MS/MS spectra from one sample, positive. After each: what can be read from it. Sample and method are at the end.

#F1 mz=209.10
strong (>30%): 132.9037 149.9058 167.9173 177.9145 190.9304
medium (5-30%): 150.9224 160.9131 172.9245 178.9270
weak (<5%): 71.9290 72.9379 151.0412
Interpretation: Reads as inorganic or metal-containing ion. Confidence 0.80. RT 1160 s.

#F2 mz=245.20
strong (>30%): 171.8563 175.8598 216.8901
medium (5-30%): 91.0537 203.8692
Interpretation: Reads as inorganic or metal-containing ion. This scan alone may not settle the call. Confidence 0.78. RT 1160 s.

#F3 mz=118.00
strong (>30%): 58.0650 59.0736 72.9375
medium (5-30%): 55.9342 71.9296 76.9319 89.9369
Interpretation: Reads as inorganic or metal-containing ion. Confidence 0.80. RT 1159 s.

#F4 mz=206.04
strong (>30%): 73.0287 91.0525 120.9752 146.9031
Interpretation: Reads as inorganic or metal-containing ion. This scan alone may not settle the call. Confidence 0.78. RT 1161 s.

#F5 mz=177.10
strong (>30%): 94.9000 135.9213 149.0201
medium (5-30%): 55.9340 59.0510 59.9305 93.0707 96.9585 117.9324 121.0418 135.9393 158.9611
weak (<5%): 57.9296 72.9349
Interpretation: Reads as inorganic or metal-containing ion. This scan alone may not settle the call. Confidence 0.78. RT 1159 s.

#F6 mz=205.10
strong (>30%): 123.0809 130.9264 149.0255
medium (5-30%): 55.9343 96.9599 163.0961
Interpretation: Reads as inorganic or metal-containing ion. This scan alone may not settle the call. Confidence 0.78. RT 1159 s.

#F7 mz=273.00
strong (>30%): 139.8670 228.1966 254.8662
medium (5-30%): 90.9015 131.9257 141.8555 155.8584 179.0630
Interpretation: Reads as inorganic or metal-containing ion. This scan alone may not settle the call. Confidence 0.78. RT 1160 s.

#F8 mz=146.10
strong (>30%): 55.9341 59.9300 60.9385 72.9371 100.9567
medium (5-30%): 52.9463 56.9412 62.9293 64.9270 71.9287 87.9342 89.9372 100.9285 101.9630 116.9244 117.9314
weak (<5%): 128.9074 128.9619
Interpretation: Reads as inorganic or metal-containing ion. Confidence 0.80. RT 1161 s.

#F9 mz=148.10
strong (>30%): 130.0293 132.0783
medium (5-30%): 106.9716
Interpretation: Reads as inorganic or metal-containing ion. This scan alone may not settle the call. Confidence 0.78. RT 1161 s.

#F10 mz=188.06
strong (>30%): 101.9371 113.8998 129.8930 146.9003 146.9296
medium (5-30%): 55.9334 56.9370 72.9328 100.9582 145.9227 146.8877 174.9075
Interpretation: Reads as inorganic or metal-containing ion. This scan alone may not settle the call. Confidence 0.78. RT 1161 s.

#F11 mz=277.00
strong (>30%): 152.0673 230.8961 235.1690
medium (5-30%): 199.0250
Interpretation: Reads as inorganic or metal-containing ion. This scan alone may not settle the call. Confidence 0.78. RT 1159 s.

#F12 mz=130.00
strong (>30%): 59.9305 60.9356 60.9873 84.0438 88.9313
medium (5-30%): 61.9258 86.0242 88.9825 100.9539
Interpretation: Reads as inorganic or metal-containing ion. Confidence 0.80. RT 1160 s.

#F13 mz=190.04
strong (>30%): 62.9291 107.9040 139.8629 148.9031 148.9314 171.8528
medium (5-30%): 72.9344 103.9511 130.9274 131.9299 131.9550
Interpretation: Reads as inorganic or metal-containing ion. This scan alone may not settle the call. Confidence 0.78. RT 1161 s.

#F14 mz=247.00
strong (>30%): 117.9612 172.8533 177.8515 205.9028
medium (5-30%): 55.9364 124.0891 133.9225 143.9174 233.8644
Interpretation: Reads as inorganic or metal-containing ion. This scan alone may not settle the call. Confidence 0.78. RT 1160 s.

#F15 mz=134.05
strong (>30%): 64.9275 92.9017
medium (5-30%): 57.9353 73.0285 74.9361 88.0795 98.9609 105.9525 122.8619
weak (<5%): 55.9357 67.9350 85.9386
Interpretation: Reads as inorganic or metal-containing ion. Confidence 0.80. RT 1161 s.

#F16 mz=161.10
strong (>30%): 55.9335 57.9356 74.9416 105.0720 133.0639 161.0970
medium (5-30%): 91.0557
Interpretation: Reads as inorganic or metal-containing ion. This scan alone may not settle the call. Confidence 0.78. RT 1159 s.

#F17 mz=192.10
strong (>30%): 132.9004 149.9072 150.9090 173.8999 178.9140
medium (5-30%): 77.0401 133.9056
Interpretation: Reads as inorganic or metal-containing ion. This scan alone may not settle the call. Confidence 0.78. RT 1161 s.

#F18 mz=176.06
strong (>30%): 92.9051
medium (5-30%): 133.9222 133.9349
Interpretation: Reads as inorganic or metal-containing ion. This scan alone may not settle the call. Confidence 0.78. RT 1161 s.

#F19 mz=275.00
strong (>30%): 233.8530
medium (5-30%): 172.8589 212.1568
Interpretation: Reads as inorganic or metal-containing ion. This scan alone may not settle the call. Confidence 0.78. RT 1160 s.

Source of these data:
Mass spectrometer: ABI Sciex 5600 TripleTOF
Study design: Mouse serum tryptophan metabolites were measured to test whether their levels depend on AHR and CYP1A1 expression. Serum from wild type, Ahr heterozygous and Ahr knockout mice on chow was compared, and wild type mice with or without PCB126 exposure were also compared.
Run type: standard
Run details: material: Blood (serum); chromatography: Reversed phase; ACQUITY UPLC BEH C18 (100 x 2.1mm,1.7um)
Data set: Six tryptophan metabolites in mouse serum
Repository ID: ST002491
